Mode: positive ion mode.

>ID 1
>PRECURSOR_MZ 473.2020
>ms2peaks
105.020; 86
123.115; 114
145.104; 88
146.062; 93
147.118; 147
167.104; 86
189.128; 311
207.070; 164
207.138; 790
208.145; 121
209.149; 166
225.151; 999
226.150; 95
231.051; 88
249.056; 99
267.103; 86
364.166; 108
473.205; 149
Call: Composition C22H33O11+; not identified further. This scan alone may not settle the call. Much of the strong signal is not assigned to this ion. tR 2.3 min.

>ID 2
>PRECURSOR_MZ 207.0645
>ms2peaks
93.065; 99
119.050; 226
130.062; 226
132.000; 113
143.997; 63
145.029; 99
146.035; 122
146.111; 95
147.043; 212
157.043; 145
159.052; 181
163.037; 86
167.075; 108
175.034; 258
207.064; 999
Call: Mass differences fit C2H4O2 to 147.043. Fragments: 163.037 C9H7O3+, 147.043 C9H7O2+, 145.029 C9H5O2+, 119.050 C8H7O+. Composition C11H11O4+; not identified further. tR 2.3 min.

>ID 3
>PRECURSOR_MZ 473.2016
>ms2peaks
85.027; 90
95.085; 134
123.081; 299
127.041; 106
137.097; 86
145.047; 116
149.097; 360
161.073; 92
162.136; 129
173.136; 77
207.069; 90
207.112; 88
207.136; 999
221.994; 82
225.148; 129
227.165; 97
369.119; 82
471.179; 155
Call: Mass differences fit C12H20O10 to 149.097. Best ion formula, uncertain: C22H33O11+. tR 2.3 min.

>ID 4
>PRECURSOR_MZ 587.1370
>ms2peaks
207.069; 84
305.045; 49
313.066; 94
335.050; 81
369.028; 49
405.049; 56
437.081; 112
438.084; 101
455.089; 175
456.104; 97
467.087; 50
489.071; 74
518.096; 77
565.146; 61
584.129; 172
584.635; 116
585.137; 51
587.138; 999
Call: Composition C26H28NaO14+; not identified further. This scan alone may not settle the call. tR 2.4 min.

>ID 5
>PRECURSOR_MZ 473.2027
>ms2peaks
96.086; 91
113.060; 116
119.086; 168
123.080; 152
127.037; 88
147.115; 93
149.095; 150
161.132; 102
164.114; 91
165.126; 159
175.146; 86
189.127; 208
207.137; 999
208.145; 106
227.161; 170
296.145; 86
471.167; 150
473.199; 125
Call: Mass differences fit C12H20O10 to 149.095. Best ion formula, uncertain: C22H33O11+. tR 2.4 min.

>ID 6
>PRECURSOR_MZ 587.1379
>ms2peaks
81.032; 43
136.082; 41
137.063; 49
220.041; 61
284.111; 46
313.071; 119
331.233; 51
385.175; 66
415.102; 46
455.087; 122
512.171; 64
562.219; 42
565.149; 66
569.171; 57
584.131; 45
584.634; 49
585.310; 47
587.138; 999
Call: Composition C26H28NaO14+; not identified further. This scan alone may not settle the call. tR 2.4 min.

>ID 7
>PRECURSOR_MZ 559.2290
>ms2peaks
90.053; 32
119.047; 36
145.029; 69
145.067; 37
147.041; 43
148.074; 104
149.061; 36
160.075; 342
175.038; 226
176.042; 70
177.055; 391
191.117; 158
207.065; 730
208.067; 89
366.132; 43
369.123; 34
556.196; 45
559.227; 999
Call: Fragment formulas: 207.065 C11H11O4+, 191.117 C11H15N2O+, 177.055 C10H9O3+, 175.038 C10H7O3+, 160.075 C10H10NO+, 148.074 C9H10NO+. C28H35N2O10+; most likely C28H34N2O10 as [M+H]+. No structure assigned. tR 2.5 min.
Possible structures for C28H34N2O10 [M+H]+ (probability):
- CNCCc1c[nH]c2ccc(OC3OC(COC(=O)C=Cc4cc(OC)c(O)c(OC)c4)C(O)C(O)C3O)cc12 (in silico): 0.16
- other: 0.84

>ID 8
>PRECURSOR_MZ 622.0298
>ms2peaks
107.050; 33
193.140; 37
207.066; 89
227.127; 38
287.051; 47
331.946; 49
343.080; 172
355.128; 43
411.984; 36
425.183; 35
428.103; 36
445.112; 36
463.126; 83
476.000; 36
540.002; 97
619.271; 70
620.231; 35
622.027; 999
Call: Small ions: 107.050 C7H7O+. tR 2.5 min.

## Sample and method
Sample origin: Citrus sinensis
Instrument: maXis 4G
Preparation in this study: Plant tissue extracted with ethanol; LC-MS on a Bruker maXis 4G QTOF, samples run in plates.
This injection: hlb disease rating: 1; strain: Ruby Red; health: Unclassified; material: Leaf; genotype: rootstock: 897 (Cleo x Flying Dragon Trifoliate)
Study: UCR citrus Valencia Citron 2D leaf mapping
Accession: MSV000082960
